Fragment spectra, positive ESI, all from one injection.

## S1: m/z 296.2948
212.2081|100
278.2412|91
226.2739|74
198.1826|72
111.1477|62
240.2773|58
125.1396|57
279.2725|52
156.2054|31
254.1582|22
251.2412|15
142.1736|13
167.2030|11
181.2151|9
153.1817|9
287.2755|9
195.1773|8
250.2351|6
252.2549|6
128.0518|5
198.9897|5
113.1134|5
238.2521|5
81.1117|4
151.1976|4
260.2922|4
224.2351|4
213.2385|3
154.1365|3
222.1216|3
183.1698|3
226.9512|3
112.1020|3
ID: Best ion formula, uncertain: C19H38NO+. A better scan would help confirm this. Some main peaks are unassigned, so the spectrum may be mixed. Observed at 32.5 min.

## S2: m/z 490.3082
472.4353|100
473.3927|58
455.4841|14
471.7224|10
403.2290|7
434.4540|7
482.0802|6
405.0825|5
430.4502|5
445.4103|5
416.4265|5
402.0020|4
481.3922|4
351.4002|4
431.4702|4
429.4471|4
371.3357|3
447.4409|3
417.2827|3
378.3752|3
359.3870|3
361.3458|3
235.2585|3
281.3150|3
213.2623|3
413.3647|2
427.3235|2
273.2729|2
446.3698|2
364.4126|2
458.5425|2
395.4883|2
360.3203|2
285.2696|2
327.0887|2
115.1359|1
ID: Best ion formula, uncertain: C28H45NO4P+. Another ion of the same compound would help confirm this. Some main peaks are unassigned, so the spectrum may be mixed. Observed at 31.2 min.

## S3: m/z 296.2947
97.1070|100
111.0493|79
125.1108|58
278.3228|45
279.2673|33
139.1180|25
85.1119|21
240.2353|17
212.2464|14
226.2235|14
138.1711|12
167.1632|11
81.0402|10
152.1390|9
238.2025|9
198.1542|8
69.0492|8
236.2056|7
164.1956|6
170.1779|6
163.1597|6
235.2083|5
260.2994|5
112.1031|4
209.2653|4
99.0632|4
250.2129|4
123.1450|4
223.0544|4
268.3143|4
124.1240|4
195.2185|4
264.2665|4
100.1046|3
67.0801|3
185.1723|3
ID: Best ion formula, uncertain: C19H38NO+. A better scan would help confirm this. Observed at 31.4 min.

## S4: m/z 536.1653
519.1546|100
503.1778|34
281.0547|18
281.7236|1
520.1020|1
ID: Likely siloxane background ion. A better scan would help confirm this. Observed at 32.4 min.

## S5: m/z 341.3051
341.3044|100 "C21H41O3+ (precursor)"
95.0855|14 "C7H11+"
285.2785|13 "C18H37O2+ loss of C3H4O"
109.1011|10 "C8H13+"
97.1012|7 "C7H13+"
123.1167|6 "C9H15+"
111.1168|4 "C8H15+"
267.2679|3 "C18H35O+ loss of C3H6O2"
137.1322|3 "C10H17+"
103.0753|2 "C5H11O2+"
249.2572|1 "C18H33+ loss of C3H8O3"
151.1479|1 "C11H19+ loss of C10H22O3"
117.0908|1 "C6H13O2+"
125.1323|1 "C9H17+"
155.1176|1
139.1116|1 "C9H15O+"
187.1690|1 "C11H23O2+ loss of C10H18O"
201.1842|1 "C12H25O2+ loss of C9H16O"
215.2001|1 "C13H27O2+ loss of C8H14O"
135.1166|1 "C10H15+"
125.0959|1 "C8H13O+"
173.1533|1 "C10H21O2+ loss of C11H20O"
131.1065|1 "C7H15O2+"
121.1011|1 "C9H13+"
228.2317|1
149.1322|1
159.1376|1
ID: Ion C21H41O3+, likely [M+H]+ of C21H40O3; structure open. Observed at 32.9 min.

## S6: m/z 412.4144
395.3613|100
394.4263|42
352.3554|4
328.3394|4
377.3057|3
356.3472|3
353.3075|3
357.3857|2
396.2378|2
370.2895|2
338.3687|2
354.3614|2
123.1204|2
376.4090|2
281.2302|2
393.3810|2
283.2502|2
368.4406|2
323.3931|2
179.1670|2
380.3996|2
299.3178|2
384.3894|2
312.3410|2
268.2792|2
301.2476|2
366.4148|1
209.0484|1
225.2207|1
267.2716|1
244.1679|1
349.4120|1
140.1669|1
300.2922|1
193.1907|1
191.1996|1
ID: Best ion formula, uncertain: C26H54NO2+. A better scan would help confirm this. Some main peaks are unassigned, so the spectrum may be mixed. Observed at 31.8 min.

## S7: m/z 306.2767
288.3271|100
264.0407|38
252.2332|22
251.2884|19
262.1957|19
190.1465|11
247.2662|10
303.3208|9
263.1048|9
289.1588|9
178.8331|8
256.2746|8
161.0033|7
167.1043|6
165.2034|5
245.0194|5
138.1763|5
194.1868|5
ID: Best ion formula, uncertain: C18H37NNaO+. Another ion of the same compound would help confirm this. Observed at 31.6 min.

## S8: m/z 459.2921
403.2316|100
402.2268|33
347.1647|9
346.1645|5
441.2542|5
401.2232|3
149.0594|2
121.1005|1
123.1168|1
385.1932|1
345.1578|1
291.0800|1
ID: Mass differences fit C4H8 to 403.2316. Ranked ion formulas (unconfirmed): C24H43O8+, score 0.26. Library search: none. Observed at 32.7 min.

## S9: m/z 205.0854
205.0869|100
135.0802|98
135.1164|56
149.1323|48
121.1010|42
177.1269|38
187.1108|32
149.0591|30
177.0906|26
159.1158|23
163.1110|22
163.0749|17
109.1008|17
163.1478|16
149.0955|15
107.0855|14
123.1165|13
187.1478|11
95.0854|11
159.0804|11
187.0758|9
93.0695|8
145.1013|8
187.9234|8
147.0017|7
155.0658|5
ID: Ion formula C12H13O3+; adduct and structure open. Observed at 31.9 min.

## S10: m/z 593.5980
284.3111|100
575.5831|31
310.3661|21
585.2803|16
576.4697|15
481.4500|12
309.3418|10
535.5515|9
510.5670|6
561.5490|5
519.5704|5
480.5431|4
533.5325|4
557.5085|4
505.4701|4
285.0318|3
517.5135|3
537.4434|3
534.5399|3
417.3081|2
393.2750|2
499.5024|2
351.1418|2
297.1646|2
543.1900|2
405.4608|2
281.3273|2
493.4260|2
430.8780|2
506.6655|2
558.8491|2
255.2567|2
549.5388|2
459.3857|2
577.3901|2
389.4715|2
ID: Best ion formula, uncertain: C38H77N2O2+. A better scan would help confirm this. Some main peaks are unassigned, so the spectrum may be mixed. Observed at 32.8 min.

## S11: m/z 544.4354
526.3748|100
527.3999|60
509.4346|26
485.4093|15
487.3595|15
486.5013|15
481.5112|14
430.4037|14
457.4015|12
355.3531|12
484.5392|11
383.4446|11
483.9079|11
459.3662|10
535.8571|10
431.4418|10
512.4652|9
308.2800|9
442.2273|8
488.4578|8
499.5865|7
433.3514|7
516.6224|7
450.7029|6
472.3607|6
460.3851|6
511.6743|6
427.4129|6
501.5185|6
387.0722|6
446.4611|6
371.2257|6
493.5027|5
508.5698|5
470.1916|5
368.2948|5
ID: Best ion formula, uncertain: C34H58NO4+. A better scan would help confirm this. Observed at 31.7 min.

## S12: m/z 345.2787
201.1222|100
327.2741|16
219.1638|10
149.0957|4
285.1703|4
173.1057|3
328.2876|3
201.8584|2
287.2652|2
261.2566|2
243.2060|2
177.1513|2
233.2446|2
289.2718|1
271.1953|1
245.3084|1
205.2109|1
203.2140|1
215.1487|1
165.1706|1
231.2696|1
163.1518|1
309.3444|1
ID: Ion formula C23H37O2+; adduct and structure open. A better scan would help confirm this. Some main peaks are unassigned, so the spectrum may be mixed. Observed at 31.6 min.

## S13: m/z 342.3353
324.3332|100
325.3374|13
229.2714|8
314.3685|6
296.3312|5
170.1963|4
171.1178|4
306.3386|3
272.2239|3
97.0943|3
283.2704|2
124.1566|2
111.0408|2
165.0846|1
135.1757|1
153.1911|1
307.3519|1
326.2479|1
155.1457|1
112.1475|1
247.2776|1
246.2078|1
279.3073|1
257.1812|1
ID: Best ion formula, uncertain: C21H44NO2+. A better scan would help confirm this. Some main peaks are unassigned, so the spectrum may be mixed. Observed at 32.2 min.

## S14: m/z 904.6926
133.0857|100 "C6H13O3+"
177.1116|24 "C8H17O4+"
117.0909|16 "C6H13O2+"
97.1011|8 "C7H13+"
131.0700|7 "C6H11O3+"
111.1165|5 "C8H15+"
255.2322|5 "C16H31O2+"
227.2010|4 "C14H27O2+"
184.0728|4
199.1693|3
817.4588|3
175.0963|3
171.1368|3
221.1382|3
135.1017|2
318.1668|2
697.5690|2
318.7500|2
475.4351|2
117.9836|1
268.0977|1
213.9415|1
99.1100|1
303.7257|1
ID: Tentatively CCCCCCCCCCCCCCCCCCOCCOCCOCCOCCOCCOCCOCCOCCOCCOCCOCCOCCOCCOCCO or a related isomer (C46H94O15, [M+NH4]+). Observed at 32.6 min.
Chance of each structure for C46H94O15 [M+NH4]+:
- 0.35 CCCCCCCCCCCCCCCCCCOCCOCCOCCOCCOCCOCCOCCOCCOCCOCCOCCOCCOCCOCCO
- 0.65 none of these

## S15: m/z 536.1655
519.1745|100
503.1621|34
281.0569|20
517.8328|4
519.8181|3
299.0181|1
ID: Likely siloxane background ion. A better scan would help confirm this. Observed at 31.3 min.

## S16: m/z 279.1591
149.0230|100 "C8H5O3+ loss of C8H18O"
261.2557|2
109.1012|2
95.0854|2
111.0802|1
ID: Tentatively Dibutyl phthalate, CCCCOC(=O)c1ccccc1C(=O)OCCCC or a related isomer (C16H22O4, [M+H]+). Class: Benzene and substituted derivatives. Observed at 32.0 min.
Chance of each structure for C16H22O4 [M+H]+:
- 0.52 Dibutyl phthalate, CCCCOC(=O)c1ccccc1C(=O)OCCCC
- 0.07 Diisobutyl phthalate, CC(C)COC(=O)c1ccccc1C(=O)OCC(C)C
- 0.05 MEHP, CCCCC(CC)COC(=O)c1ccccc1C(=O)O
- 0.36 none of these

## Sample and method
Organism: Homo sapiens
Mass spectrometer: LTQ Orbitrap Velos
Material: primary lung fibroblasts
Time: 24 h
Treatment: mock infection (control)
Method: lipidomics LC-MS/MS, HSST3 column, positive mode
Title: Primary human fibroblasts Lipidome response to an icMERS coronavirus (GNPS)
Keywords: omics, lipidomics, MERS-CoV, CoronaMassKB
